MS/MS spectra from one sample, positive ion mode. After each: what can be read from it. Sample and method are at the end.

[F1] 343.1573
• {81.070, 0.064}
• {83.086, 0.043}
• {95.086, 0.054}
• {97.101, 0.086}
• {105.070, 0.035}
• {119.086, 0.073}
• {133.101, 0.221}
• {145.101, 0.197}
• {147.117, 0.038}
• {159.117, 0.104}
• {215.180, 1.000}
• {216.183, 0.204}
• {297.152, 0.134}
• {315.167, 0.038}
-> Candidate ion formulas, none certain: C17H27O5S+ (score 0.37, explains 83%). Precursor loses CH2O2 to 297.152. Low-mass fragments fit 159.117 C12H15+, 145.101 C11H13+, 133.101 C10H13+, 119.086 C9H11+, 97.101 C7H13+, 95.086 C7H11+, 81.070 C6H9+. It comes off at 185 s.

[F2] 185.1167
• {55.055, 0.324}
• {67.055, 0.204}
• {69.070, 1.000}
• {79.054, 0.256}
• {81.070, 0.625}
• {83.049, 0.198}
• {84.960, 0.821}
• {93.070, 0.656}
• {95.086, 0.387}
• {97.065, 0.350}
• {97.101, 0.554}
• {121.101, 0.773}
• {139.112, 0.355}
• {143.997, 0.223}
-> Ion C10H17O3+, likely [M+H]+ of C10H16O3; structure open. (p = 0.74). It comes off at 190 s.
Assigned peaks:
  139.112 C9H15O+
  121.101 C9H13+
  97.101 C7H13+
  97.065 C6H9O+
  95.086 C7H11+
  93.070 C7H9+
  83.049 C5H7O+
  81.070 C6H9+
  79.054 C6H7+
  69.070 C5H9+
  67.055 C5H7+
  55.055 C4H7+
Ranked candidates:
  Sebacic acid, O=C(O)CCCCCCCCC(=O)O as [M+H-H2O]+, p=0.07
  oxacycloundecane-2,3-dione, O=C1CCCCCCCCOC1=O as [M+H]+, p=0.07
  9-methyloxecane-2,8-dione, CC1COC(=O)CCCCCC1=O as [M+H]+, p=0.05
  oxacycloundecane-2,11-dione, O=C1CCCCCCCCC(=O)O1 as [M+H]+, p=0.04
  3-pentyloxane-2,6-dione, CCCCCC1CCC(=O)OC1=O as [M+H]+, p=0.03
  other, p=0.74

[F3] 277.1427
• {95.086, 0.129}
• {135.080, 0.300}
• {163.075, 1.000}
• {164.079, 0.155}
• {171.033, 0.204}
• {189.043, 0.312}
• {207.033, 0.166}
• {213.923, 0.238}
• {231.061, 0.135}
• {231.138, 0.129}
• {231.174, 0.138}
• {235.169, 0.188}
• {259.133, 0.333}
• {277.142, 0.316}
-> Tentative composition C16H21O4+. This scan alone may not settle the call. (p = 0.78). It comes off at 190 s.
Assigned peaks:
  277.142 C16H21O4+ (precursor)
  259.133 C16H19O3+
  231.138 C15H19O2+
  163.075 C10H11O2+
  135.080 C9H11O+
  95.086 C7H11+

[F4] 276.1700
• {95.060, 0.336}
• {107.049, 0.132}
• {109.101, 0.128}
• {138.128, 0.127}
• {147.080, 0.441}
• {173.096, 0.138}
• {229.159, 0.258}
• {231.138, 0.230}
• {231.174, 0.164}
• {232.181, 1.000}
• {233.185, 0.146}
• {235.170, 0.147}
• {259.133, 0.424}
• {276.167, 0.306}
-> Candidate ion formulas, none certain: C15H22N3O2+ (score 0.67, explains 87%). The first would be C15H21N3O2 as [M+H]+. Assuming C15H22N3O2+: main product ions: 232.181 C14H22N3+, 173.096 C12H13O+, 147.080 C10H11O+, 138.128 C9H16N+, 109.101 C8H13+, 107.049 C7H7O+, 95.060 C5H7N2+. Precursor loses CO2 to 232.181. It comes off at 174 s.

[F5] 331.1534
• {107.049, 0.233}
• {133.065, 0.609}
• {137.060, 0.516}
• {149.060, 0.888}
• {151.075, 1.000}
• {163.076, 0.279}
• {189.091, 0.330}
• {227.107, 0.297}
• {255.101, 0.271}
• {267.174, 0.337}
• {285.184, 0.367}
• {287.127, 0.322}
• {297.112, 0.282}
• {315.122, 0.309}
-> Ion C19H23O5+, likely [M+H]+ of C19H22O5; structure open. (p = 0.89). It comes off at 181 s.
Assigned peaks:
  315.122 C18H19O5+
  297.112 C18H17O4+
  287.127 C17H19O4+
  255.101 C16H15O3+
  227.107 C15H15O2+
  189.091 C12H13O2+
  163.076 C10H11O2+
  151.075 C9H11O2+
  149.060 C9H9O2+
  137.060 C8H9O2+
  133.065 C9H9O+
  107.049 C7H7O+

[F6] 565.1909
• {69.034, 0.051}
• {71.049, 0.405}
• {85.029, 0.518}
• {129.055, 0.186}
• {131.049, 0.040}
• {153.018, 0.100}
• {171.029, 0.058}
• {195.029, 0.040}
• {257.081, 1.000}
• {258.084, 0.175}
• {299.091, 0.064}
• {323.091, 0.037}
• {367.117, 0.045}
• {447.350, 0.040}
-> Tentatively CC1OC(OCC2OC(Oc3cc(O)c4c(c3)OC(c3ccccc3)CC4=O)C(O)C(O)C2O)C(O)C(O)C1O or a related isomer (C27H32O13, [M+H]+). Likely class: Flavonoids. (p = 0.53). It comes off at 189 s.
Assigned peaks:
  367.117 C21H19O6+
  299.091 C17H15O5+
  257.081 C15H13O4+
  195.029 C9H7O5+
  171.029 C7H7O5+
  153.018 C7H5O4+
  129.055 C6H9O3+
  85.029 C4H5O2+
  71.049 C4H7O+
  69.034 C4H5O+
Ranked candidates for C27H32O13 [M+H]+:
  CC1OC(OCC2OC(Oc3cc(O)c4c(c3)OC(c3ccccc3)CC4=O)C(O)C(O)C2O)C(O)C(O)C1O, p=0.33
  Pinocembrin 7-rhamnosylglucoside, CC1OC(OC2C(Oc3cc(O)c4c(c3)OC(c3ccccc3)CC4=O)OC(CO)C(O)C2O)C(O)C(O)C1O, p=0.11
  other, p=0.56

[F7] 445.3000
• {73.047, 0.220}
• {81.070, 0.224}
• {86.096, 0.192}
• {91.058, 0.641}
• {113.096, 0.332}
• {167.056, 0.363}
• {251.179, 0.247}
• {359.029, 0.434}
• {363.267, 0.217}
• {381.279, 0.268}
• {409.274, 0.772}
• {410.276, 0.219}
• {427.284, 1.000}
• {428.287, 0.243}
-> Low-mass fragments fit 86.096 C5H12N+, 81.070 C6H9+. Often a marker: 86.096 (leucine or isoleucine immonium); isomers are possible. It comes off at 174 s.

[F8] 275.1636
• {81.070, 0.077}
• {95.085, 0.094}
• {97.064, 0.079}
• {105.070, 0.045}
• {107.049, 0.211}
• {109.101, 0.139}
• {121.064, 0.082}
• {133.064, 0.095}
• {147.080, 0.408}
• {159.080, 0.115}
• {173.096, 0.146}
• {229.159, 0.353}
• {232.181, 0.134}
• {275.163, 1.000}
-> Tentatively Podocarpic acid, CC1(C(=O)O)CCCC2(C)c3cc(O)ccc3CCC12 or a related isomer (C17H22O3, [M+H]+). (p = 0.51). It comes off at 176 s.
Assigned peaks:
  275.163 C17H23O3+ (precursor)
  229.159 C16H21O+
  173.096 C12H13O+
  159.080 C11H11O+
  147.080 C10H11O+
  133.064 C9H9O+
  121.064 C8H9O+
  109.101 C8H13+
  107.049 C7H7O+
  105.070 C8H9+
  97.064 C6H9O+
  95.085 C7H11+
  81.070 C6H9+
Ranked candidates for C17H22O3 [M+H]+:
  Podocarpic acid, CC1(C(=O)O)CCCC2(C)c3cc(O)ccc3CCC12, p=0.33
  13-Hydroxy-8,11,13-podocarpatrien-18-oic acid, CC1(C(=O)O)CCCC2(C)c3ccc(O)cc3CCC12, p=0.16
  other, p=0.51

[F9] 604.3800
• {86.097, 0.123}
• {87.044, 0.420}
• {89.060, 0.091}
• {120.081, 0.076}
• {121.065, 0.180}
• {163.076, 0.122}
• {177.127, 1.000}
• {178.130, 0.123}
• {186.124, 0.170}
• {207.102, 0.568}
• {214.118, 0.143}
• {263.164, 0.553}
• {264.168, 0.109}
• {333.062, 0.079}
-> Likely Cc1cc(CCC(=O)OCCOCCOCCOC(=O)CCc2cc(C)c(O)c(C(C)(C)C)c2)cc(C(C)(C)C)c1O (C34H50O8, [M+NH4]+). Likely class: Benzene and substituted derivatives. (p = 0.83). It comes off at 186 s.
Assigned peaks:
  263.164 C16H23O3+
  207.102 C12H15O3+
  177.127 C12H17O+
  163.076 C10H11O2+
  121.065 C8H9O+
  87.044 C4H7O2+
Ranked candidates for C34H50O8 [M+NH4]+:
  Cc1cc(CCC(=O)OCCOCCOCCOC(=O)CCc2cc(C)c(O)c(C(C)(C)C)c2)cc(C(C)(C)C)c1O, p=0.83
  other, p=0.17

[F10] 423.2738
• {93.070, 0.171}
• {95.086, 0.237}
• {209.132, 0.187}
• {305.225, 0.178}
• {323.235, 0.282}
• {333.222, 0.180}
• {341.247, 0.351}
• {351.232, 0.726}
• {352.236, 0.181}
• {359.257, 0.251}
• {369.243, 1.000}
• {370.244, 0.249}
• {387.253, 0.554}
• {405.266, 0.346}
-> Precursor loses H2O to 405.266, 2 H2O to 387.253, 3 H2O to 369.243, CH2O2 + H2O to 359.257. Low-mass fragments fit 95.086 C7H11+, 93.070 C7H9+. It comes off at 188 s.

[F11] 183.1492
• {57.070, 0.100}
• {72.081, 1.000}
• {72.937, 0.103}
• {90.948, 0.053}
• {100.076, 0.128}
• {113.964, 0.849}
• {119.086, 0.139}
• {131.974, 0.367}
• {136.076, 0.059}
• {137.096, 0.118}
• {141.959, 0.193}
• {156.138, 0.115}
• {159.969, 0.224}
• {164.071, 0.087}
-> Ion C10H19N2O+, likely [M+H]+ of C10H18N2O; structure open. Much of the strong signal is not assigned to this ion. It comes off at 175 s.

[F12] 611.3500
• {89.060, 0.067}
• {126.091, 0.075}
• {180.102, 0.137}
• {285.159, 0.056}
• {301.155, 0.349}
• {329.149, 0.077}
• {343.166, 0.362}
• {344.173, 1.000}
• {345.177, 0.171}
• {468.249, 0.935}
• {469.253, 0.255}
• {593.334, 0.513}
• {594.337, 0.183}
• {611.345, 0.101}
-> Low-mass fragments fit 89.060 C4H9O2+. It comes off at 185 s.

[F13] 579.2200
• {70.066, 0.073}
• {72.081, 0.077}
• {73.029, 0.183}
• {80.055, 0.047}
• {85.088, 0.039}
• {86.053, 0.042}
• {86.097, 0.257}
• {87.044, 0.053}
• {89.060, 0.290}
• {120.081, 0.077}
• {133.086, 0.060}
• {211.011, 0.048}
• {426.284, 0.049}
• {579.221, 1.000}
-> Low-mass fragments fit 120.081 C8H10N+, 89.060 C4H9O2+, 87.044 C4H7O2+, 86.097 C5H12N+, 73.029 C3H5O2+, 72.081 C4H10N+, 70.066 C4H8N+. Often a marker: 120.081 (phenylalanine immonium), 89.060 (polyethylene glycol unit), 86.097 (leucine or isoleucine immonium); isomers are possible. It comes off at 180 s.

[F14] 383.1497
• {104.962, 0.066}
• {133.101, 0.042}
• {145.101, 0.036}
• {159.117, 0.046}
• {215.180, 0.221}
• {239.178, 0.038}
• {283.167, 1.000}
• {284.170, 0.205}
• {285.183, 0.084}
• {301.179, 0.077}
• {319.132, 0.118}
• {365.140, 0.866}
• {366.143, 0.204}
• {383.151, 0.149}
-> Tentative composition C17H28NaO6S+. (p = 0.64). It comes off at 184 s.
Assigned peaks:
  383.151 C17H28NaO6S+ (precursor)
  365.140 C17H26NaO5S+
  319.132 C16H24NaO3S+
  301.179 C17H26NaO3+
  285.183 C17H26NaO2+
  215.180 C16H23+
  159.117 C12H15+
  133.101 C10H13+
  104.962 H2NaO3S+

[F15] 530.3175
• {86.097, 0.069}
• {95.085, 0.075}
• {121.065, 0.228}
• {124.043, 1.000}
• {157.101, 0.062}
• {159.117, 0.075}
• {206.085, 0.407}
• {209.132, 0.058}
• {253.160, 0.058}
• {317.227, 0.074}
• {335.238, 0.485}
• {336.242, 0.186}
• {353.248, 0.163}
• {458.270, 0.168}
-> Low-mass fragments fit 159.117 C12H15+, 157.101 C12H13+, 95.085 C7H11+, 86.097 C5H12N+. It comes off at 187 s.

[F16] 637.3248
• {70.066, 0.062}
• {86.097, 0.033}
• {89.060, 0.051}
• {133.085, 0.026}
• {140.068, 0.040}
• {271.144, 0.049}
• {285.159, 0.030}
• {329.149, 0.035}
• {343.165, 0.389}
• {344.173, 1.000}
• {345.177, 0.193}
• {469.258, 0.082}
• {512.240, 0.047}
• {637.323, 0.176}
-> Low-mass fragments fit 89.060 C4H9O2+, 70.066 C4H8N+. It comes off at 179 s.

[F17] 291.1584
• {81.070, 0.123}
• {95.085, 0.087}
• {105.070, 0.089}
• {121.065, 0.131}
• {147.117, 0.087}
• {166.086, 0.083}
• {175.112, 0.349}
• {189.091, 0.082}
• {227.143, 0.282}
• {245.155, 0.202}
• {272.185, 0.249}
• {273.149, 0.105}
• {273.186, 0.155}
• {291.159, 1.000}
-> Tentative composition C17H23O4+. (p = 0.72). It comes off at 177 s.
Assigned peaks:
  291.159 C17H23O4+ (precursor)
  273.149 C17H21O3+
  245.155 C16H21O2+
  227.143 C16H19O+
  189.091 C12H13O2+
  175.112 C12H15O+
  147.117 C11H15+
  121.065 C8H9O+
  105.070 C8H9+
  95.085 C7H11+
  81.070 C6H9+

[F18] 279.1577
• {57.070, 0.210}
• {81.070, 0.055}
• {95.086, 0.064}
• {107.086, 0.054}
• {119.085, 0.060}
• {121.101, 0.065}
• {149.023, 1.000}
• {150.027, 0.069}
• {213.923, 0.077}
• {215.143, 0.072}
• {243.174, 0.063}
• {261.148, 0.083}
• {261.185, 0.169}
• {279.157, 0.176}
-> Ion C16H23O4+, likely [M+H]+ of C16H22O4; structure open. Likely class: Benzene and substituted derivatives. (p = 1.00). It comes off at 181 s.
Assigned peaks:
  279.157 C16H23O4+ (precursor)
  261.148 C16H21O3+
  215.143 C15H19O+
  149.023 C8H5O3+
  121.101 C9H13+
  119.085 C9H11+
  107.086 C8H11+
  95.086 C7H11+
  81.070 C6H9+
  57.070 C4H9+
Ranked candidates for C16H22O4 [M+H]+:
  Dibutyl phthalate, CCCCOC(=O)c1ccccc1C(=O)OCCCC, p=0.30
  Octyl hydrogen phthalate, CCCCCCCCOC(=O)c1ccccc1C(=O)O, p=0.11
  MEHP, CCCCC(CC)COC(=O)c1ccccc1C(=O)O, p=0.09
  Diisobutyl phthalate, CC(C)COC(=O)c1ccccc1C(=O)OCC(C)C, p=0.07
  other, p=0.43

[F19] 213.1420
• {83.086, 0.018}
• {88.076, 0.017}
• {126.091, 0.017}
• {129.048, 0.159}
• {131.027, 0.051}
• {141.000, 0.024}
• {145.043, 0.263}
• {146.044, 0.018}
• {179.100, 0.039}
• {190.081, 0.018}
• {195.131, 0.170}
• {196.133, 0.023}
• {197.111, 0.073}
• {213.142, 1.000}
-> Precursor loses H2O to 195.131. Low-mass fragments fit 83.086 C6H11+. It comes off at 183 s.

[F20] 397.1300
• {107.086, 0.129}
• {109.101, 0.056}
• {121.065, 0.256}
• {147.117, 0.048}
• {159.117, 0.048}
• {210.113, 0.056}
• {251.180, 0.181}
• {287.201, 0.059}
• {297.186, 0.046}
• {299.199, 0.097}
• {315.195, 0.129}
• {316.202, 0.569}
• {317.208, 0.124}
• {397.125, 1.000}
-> Low-mass fragments fit 159.117 C12H15+, 147.117 C11H15+, 109.101 C8H13+, 107.086 C8H11+. It comes off at 189 s.

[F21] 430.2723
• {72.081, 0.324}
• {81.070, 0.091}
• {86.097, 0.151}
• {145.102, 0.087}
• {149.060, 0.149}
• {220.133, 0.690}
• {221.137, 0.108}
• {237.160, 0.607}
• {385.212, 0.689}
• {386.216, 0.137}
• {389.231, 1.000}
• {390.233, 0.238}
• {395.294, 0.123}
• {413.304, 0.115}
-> Low-mass fragments fit 145.102 C11H13+, 86.097 C5H12N+, 81.070 C6H9+, 72.081 C4H10N+. Often a marker: 86.097 (leucine or isoleucine immonium); isomers are possible. It comes off at 178 s.

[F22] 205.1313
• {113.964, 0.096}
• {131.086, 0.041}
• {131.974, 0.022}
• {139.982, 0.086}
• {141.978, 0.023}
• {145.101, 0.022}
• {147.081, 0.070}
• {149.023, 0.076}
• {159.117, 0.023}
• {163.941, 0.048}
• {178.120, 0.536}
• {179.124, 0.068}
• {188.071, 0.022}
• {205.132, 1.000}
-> Composition C10H18N2NaO+; not identified further. This scan alone may not settle the call. (p = 0.93). It comes off at 174 s.
Assigned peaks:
  205.132 C10H18N2NaO+ (precursor)
  178.120 C9H17NNaO+
  131.086 C10H11+

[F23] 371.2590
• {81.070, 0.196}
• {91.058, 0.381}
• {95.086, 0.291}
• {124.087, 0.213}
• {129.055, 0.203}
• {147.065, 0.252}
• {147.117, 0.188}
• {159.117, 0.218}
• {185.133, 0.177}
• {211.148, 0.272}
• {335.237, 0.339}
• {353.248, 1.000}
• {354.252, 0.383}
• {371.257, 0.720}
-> Ion C24H35O3+, likely [M+H-2H2O]+ of C24H38O5; structure open. Likely class: Steroids and steroid derivatives. (p = 0.82). It comes off at 183 s.
Assigned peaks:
  371.257 C24H35O3+ (precursor)
  353.248 C24H33O2+
  335.237 C24H31O+
  211.148 C16H19+
  185.133 C14H17+
  159.117 C12H15+
  147.117 C11H15+
  129.055 C6H9O3+
  95.086 C7H11+
  81.070 C6H9+

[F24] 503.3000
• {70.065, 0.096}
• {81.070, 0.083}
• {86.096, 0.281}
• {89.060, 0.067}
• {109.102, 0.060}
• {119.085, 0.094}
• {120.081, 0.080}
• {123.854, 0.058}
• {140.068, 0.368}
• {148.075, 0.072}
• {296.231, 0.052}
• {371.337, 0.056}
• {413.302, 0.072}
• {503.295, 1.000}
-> Low-mass fragments fit 120.081 C8H10N+, 119.085 C9H11+, 109.102 C8H13+, 89.060 C4H9O2+, 86.096 C5H12N+, 81.070 C6H9+, 70.065 C4H8N+. Often a marker: 120.081 (phenylalanine immonium), 89.060 (polyethylene glycol unit), 86.096 (leucine or isoleucine immonium); isomers are possible. It comes off at 175 s.

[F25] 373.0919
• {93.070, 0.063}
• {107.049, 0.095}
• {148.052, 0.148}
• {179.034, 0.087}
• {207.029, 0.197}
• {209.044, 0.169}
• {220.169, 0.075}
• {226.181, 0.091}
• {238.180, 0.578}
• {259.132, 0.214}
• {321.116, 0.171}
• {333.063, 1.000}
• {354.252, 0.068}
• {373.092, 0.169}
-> Ion C19H17O8+, likely [M+H]+ of C19H16O8; structure open. (p = 0.74). It comes off at 183 s.
Assigned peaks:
  373.092 C19H17O8+ (precursor)
  333.063 C16H13O8+
  209.044 C10H9O5+
  207.029 C10H7O5+
  179.034 C9H7O4+
  148.052 C9H8O2+•
  107.049 C7H7O+
  93.070 C7H9+
Ranked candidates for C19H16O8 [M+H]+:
  COc1c2c(cc3ccc(=O)oc13)OC(c1ccc(O)c(O)c1)C(CO)O2, p=0.43
  other, p=0.57

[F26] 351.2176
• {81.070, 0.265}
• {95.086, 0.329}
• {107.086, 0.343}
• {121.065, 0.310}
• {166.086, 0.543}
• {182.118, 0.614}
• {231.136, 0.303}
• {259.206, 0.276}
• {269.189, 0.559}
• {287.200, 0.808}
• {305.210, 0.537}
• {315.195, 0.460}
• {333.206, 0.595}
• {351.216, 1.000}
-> Ion C20H31O5+, likely [M+H]+ of C20H30O5; structure open. (p = 0.89). It comes off at 189 s.
Assigned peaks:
  351.216 C20H31O5+ (precursor)
  333.206 C20H29O4+
  315.195 C20H27O3+
  305.210 C19H29O3+
  287.200 C19H27O2+
  269.189 C19H25O+
  259.206 C18H27O+
  121.065 C8H9O+
  107.086 C8H11+
  95.086 C7H11+
  81.070 C6H9+

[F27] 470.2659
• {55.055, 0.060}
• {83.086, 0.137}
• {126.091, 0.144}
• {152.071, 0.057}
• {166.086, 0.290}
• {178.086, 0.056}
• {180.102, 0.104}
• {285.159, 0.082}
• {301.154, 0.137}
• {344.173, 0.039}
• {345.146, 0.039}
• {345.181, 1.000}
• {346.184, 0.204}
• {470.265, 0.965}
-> Low-mass fragments fit 83.086 C6H11+, 55.055 C4H7+. It comes off at 183 s.

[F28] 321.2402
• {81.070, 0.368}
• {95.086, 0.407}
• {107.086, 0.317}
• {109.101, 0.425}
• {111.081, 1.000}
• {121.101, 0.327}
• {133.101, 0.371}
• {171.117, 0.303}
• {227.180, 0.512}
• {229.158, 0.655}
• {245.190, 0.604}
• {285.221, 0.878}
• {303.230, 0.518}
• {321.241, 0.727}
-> Tentative composition C20H33O3+. (p = 0.84). It comes off at 179 s.
Assigned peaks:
  321.241 C20H33O3+ (precursor)
  303.230 C20H31O2+
  285.221 C20H29O+
  245.190 C17H25O+
  227.180 C17H23+
  171.117 C13H15+
  133.101 C10H13+
  121.101 C9H13+
  111.081 C7H11O+
  109.101 C8H13+
  107.086 C8H11+
  95.086 C7H11+
  81.070 C6H9+
Ranked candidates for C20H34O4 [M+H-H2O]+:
  aphidicolin, CC1(CO)C(O)CCC2(C)C1CCC1CC3CC12CCC3(O)CO, p=0.26
  other, p=0.74

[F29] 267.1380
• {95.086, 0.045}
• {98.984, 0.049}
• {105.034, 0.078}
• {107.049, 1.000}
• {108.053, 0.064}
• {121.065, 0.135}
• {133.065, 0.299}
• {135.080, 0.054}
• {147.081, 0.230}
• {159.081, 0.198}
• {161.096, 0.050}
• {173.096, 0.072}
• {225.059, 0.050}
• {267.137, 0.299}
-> Ion C18H19O2+, likely [M+H]+ of C18H18O2; structure open. (p = 0.76). It comes off at 188 s.
Assigned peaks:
  267.137 C18H19O2+ (precursor)
  173.096 C12H13O+
  161.096 C11H13O+
  159.081 C11H11O+
  147.081 C10H11O+
  135.080 C9H11O+
  133.065 C9H9O+
  121.065 C8H9O+
  107.049 C7H7O+
  105.034 C7H5O+
  95.086 C7H11+
Ranked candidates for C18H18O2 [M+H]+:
  4b,5,6,10b,11,12-hexahydrochrysene-2,8-diol, Oc1ccc2c(c1)CCC1c3ccc(O)cc3CCC21, p=0.08
  Oc1ccc2c(c1)CCC1(C2)Cc2ccc(O)cc2C1, p=0.05
  Oc1ccc2c(c1)CC1(CC2)Cc2ccc(O)cc2C1, p=0.04
  other, p=0.83

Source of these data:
Source: Rattus norvegicus
Acquired on: Q Exactive
Material: feces
Study: ONR RatStudy
